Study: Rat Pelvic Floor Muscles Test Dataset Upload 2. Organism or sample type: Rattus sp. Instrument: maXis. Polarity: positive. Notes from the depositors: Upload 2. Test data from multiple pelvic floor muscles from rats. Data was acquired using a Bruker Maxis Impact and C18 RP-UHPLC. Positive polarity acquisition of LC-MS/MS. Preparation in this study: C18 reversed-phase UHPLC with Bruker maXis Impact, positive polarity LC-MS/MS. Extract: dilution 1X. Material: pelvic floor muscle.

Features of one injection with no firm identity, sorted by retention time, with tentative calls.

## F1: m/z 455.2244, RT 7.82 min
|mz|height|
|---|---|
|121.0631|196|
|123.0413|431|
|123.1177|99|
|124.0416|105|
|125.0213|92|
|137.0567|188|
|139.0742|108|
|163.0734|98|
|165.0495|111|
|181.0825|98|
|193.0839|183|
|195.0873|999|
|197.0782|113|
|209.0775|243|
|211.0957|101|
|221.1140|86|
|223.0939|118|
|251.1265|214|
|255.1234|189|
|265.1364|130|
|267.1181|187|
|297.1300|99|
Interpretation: Best ion formula, uncertain: C21H36NaO9+. This spectrum alone may not be enough to confirm it.
Peak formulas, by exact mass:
  121.0631 C6H10NaO+
  123.1177 C9H15+
  125.0213 C4H6NaO3+
  137.0567 C6H10NaO2+
  163.0734 C8H12NaO2+
  193.0839 C9H14NaO3+
  195.0873 C7H15O6+
  197.0782 C8H14NaO4+
  211.0957 C11H15O4+
  223.0939 C10H16NaO4+
  251.1265 C12H20NaO4+
  255.1234 C13H19O5+

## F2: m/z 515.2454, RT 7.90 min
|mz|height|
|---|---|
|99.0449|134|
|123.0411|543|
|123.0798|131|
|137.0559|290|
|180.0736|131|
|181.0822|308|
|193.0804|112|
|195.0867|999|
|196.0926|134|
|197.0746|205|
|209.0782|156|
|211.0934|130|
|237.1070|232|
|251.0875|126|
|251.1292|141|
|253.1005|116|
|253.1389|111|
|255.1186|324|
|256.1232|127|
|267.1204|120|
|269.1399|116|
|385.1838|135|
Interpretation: Best ion formula, uncertain: C21H35N6O9+. This spectrum alone may not be enough to confirm it.
Peak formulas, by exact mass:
  99.0449 C5H7O2+
  123.0798 C8H11O+
  137.0559 C3H9N2O4+
  181.0822 C5H13N2O5+
  195.0867 C7H15O6+
  209.0782 C7H9N6O2+
  251.0875 C8H15N2O7+
  251.1292 C15H15N4+
  253.1389 C9H21N2O6+
  255.1186 C8H19N2O7+
  267.1204 C10H15N6O3+
  269.1399 C15H17N4O+
  385.1838 C15H25N6O6+

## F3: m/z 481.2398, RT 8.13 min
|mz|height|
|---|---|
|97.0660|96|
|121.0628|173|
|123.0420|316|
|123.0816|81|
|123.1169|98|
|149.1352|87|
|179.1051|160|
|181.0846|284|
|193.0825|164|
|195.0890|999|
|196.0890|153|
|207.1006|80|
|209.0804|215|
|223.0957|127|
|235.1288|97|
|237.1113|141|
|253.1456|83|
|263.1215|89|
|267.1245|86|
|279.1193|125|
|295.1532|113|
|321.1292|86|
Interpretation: By mass alone: 123.1169 C9H15+.

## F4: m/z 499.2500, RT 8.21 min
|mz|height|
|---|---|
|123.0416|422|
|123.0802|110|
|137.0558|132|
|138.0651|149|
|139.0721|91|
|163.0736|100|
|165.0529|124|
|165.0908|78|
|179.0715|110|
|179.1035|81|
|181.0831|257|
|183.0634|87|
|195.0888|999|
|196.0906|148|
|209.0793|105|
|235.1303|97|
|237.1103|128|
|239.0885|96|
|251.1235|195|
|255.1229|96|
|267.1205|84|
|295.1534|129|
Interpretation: Best ion formula, uncertain: C23H40NaO10+.

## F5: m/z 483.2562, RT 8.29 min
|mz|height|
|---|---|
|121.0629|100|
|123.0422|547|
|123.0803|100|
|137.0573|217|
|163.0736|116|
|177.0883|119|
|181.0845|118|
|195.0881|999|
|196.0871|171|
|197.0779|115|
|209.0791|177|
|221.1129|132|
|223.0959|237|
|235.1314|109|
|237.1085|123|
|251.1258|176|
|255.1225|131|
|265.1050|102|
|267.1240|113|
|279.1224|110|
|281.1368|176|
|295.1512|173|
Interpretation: By mass alone: 123.0803 C8H11O+.

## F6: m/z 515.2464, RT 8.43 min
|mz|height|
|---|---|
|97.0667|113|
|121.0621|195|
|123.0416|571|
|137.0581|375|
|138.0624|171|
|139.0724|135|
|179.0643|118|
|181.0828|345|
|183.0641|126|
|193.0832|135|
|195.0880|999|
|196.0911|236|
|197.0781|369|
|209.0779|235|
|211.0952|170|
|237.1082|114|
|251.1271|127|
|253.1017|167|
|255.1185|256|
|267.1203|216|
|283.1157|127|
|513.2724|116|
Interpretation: Best ion formula, uncertain: C21H35N6O9+. This spectrum alone may not be enough to confirm it.
Peak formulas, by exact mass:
  183.0641 C7H9N3O3+•
  193.0832 C7H9N6O+
  195.0880 C8H11N4O2+
  197.0781 C6H9N6O2+
  211.0952 C9H13N3O3+•
  237.1082 C8H17N2O6+
  251.1271 C14H19O4+
  255.1185 C8H19N2O7+
  267.1203 C10H15N6O3+
  283.1157 C10H15N6O4+

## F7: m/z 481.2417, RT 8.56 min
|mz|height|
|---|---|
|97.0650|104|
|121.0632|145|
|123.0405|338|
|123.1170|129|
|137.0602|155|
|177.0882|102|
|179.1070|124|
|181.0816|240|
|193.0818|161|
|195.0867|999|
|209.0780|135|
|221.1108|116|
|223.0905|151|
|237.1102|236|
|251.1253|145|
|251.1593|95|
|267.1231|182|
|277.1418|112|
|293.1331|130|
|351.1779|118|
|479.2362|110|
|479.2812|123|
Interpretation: By mass alone: 137.0602 C8H9O2+, 123.1170 C9H15+, 97.0650 C6H9O+.

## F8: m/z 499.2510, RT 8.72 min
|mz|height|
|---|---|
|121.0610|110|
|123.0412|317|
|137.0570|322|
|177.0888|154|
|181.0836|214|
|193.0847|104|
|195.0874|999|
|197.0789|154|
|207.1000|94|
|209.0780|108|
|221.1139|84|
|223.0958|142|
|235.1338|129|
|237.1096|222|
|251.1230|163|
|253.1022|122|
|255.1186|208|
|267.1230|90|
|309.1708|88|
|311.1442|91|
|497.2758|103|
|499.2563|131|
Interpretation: Best ion formula, uncertain: C23H40NaO10+.
Peak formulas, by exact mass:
  137.0570 C6H10NaO2+
  177.0888 C9H14NaO2+
  181.0836 C8H14NaO3+
  193.0847 C9H14NaO3+
  195.0874 C7H15O6+
  197.0789 C8H14NaO4+
  207.1000 C10H16NaO3+
  209.0780 C9H14NaO4+
  223.0958 C12H15O4+
  235.1338 C14H19O3+
  237.1096 C11H18NaO4+
  253.1022 C20H13+
  267.1230 C14H19O5+
  309.1708 C17H25O5+
  499.2563 C23H40NaO10+ precursor
